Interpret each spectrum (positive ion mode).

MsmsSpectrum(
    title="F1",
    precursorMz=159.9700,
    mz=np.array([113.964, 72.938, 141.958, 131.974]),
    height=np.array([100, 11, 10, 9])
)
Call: Likely inorganic or metal-containing ion. RT 249 s.

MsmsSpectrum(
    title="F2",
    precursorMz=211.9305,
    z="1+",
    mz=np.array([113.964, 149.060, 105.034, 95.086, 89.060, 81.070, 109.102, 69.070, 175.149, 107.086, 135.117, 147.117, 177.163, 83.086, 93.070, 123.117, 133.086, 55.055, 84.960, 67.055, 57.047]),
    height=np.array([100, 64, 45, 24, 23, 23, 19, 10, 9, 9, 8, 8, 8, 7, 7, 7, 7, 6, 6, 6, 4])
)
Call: Not annotated. RT 250 s.

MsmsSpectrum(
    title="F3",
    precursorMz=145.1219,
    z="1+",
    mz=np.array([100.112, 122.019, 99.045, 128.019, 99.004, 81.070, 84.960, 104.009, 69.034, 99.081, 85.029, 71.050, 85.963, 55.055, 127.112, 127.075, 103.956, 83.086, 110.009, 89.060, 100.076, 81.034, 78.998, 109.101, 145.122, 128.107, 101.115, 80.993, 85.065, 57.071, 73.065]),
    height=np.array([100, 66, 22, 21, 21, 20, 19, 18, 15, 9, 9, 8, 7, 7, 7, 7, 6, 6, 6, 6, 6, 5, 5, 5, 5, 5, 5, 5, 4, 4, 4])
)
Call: Ion C8H17O2+, likely [M+H]+ of C8H16O2; structure open. Some main peaks are unassigned, so the spectrum may be mixed. RT 252 s.

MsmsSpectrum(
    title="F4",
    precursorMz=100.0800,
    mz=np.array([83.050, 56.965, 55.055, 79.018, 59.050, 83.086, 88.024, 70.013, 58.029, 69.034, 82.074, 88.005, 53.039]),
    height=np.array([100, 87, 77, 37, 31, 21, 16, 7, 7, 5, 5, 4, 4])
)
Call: No annotation. RT 253 s.

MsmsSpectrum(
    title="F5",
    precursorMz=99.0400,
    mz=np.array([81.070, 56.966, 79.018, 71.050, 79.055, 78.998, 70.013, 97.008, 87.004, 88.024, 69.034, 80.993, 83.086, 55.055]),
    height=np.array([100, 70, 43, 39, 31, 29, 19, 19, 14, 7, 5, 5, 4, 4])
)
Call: Unknown. RT 254 s.

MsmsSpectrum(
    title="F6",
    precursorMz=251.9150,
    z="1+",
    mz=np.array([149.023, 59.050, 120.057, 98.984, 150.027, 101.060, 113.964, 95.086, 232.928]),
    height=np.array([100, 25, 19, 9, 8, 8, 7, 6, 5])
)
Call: Not annotated. RT 254 s.

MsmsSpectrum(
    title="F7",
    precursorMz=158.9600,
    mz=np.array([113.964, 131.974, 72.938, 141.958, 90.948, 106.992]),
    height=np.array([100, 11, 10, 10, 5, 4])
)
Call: Likely inorganic or metal-containing ion. RT 258 s.

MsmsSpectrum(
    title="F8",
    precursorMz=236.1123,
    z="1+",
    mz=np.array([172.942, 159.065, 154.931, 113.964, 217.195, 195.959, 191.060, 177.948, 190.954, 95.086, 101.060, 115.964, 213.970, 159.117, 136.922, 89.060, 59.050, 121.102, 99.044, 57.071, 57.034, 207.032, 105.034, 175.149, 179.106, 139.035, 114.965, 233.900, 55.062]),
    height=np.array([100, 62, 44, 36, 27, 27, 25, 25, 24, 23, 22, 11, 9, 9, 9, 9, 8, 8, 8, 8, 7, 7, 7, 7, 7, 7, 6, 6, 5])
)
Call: The ion is C9H18NO6+. A better scan would help confirm this. Some main peaks are unassigned, so the spectrum may be mixed. RT 259 s.

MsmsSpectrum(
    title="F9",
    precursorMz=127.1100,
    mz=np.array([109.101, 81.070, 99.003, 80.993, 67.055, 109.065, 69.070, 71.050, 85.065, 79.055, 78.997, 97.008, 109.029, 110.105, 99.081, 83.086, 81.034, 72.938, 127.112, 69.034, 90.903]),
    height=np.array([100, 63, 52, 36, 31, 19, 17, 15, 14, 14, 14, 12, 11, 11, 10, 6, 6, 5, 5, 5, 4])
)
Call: Ion C8H15O+, likely [M+H]+ of C8H14O; structure open. RT 259 s.
Assigned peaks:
- 67.055 C5H7+
- 69.034 C4H5O+
- 69.070 C5H9+
- 71.050 C4H7O+
- 79.055 C6H7+
- 81.070 C6H9+
- 83.086 C6H11+
- 85.065 C5H9O+
- 99.081 C6H11O+
- 109.101 C8H13+
- 127.112 C8H15O+ precursor

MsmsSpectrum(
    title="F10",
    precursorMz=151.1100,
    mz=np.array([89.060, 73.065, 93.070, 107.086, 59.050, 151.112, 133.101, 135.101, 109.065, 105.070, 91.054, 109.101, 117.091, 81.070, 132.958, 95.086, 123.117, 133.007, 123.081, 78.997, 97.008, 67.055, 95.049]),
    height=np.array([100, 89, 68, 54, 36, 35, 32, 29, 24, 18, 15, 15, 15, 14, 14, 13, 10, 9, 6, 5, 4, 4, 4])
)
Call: The ion is C10H15O+. RT 264 s.
Assigned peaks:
- 59.050 C3H7O+
- 67.055 C5H7+
- 73.065 C4H9O+
- 81.070 C6H9+
- 91.054 C7H7+
- 93.070 C7H9+
- 95.049 C6H7O+
- 95.086 C7H11+
- 105.070 C8H9+
- 107.086 C8H11+
- 109.065 C7H9O+
- 109.101 C8H13+
- 123.081 C8H11O+
- 123.117 C9H15+
- 133.101 C10H13+
- 151.112 C10H15O+ precursor

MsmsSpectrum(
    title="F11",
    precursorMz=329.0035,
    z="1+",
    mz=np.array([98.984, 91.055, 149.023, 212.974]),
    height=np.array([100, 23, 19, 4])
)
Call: Tentative formulas, best first: C12H10O9P+ (score 0.33, explains 85%). Fragments with one fitting formula: 91.055 C7H7+. RT 265 s.

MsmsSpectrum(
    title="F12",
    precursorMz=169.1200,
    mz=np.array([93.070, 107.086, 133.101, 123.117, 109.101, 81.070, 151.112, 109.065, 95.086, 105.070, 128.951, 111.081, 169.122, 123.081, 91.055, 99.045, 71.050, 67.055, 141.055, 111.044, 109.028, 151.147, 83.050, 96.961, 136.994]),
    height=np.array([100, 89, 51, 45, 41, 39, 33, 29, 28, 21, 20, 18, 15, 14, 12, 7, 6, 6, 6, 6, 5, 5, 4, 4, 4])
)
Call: Ion C10H17O2+, likely [M+H]+ of C10H16O2; structure open. RT 265 s.
Assigned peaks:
- 67.055 C5H7+
- 71.050 C4H7O+
- 81.070 C6H9+
- 83.050 C5H7O+
- 91.055 C7H7+
- 93.070 C7H9+
- 95.086 C7H11+
- 99.045 C5H7O2+
- 105.070 C8H9+
- 107.086 C8H11+
- 109.065 C7H9O+
- 109.101 C8H13+
- 111.044 C6H7O2+
- 111.081 C7H11O+
- 123.081 C8H11O+
- 123.117 C9H15+
- 133.101 C10H13+
- 151.112 C10H15O+
- 169.122 C10H17O2+ precursor

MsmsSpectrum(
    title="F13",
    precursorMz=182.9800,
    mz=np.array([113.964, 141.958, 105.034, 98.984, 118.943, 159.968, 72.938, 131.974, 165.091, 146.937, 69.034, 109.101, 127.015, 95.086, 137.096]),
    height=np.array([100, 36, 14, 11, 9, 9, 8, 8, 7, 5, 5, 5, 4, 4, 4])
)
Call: Likely inorganic or metal-containing ion. RT 270 s.

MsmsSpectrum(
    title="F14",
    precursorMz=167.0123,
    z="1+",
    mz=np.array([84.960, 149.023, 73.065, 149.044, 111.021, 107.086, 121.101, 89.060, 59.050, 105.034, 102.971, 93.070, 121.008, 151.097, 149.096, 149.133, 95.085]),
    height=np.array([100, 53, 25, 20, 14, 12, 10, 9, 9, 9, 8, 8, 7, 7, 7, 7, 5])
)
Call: Fragments with one fitting formula: 59.050 C3H7O+. RT 271 s.

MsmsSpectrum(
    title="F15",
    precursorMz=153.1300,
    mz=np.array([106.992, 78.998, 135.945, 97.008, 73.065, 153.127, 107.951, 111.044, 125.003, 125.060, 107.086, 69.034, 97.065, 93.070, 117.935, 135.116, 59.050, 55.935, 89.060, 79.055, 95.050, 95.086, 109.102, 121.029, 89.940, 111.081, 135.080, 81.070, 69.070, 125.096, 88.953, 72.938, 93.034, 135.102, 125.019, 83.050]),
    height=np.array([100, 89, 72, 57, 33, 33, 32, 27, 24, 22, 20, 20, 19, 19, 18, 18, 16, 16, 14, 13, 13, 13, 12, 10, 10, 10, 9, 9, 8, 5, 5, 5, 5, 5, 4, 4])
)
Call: The ion is C10H17O+. Some main peaks are unassigned, so the spectrum may be mixed. RT 271 s.

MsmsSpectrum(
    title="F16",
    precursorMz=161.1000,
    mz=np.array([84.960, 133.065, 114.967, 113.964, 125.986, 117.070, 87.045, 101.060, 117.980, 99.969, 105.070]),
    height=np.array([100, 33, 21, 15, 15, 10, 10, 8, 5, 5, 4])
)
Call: No confident match or formula. RT 272 s.

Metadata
The study covers: Bacteria, Fungi
Instrument: Q Exactive Plus
This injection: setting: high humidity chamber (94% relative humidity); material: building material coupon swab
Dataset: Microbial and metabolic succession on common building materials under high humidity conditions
